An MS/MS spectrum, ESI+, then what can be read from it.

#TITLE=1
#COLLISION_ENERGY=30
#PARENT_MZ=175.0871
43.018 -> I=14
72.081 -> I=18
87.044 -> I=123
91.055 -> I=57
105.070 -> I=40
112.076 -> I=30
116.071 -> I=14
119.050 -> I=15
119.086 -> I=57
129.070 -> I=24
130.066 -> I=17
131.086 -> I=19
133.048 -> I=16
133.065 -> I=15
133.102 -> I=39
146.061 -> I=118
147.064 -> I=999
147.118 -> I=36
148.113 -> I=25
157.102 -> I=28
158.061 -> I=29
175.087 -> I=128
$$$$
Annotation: Likely siloxane background ion. Estimated probability 0.95.

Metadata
Acquired on: Thermo Orbitrap Exploris 480
This injection: material: feces; clinical group: ME/CFS patient; extract: 50% methanol, C18 solid phase extraction; sample source: Fecal sample; chromatography: Reversed phase; CORTECS UPLC T3 (50 x 2.1mm, 1.6um); condition: MECFS
Title: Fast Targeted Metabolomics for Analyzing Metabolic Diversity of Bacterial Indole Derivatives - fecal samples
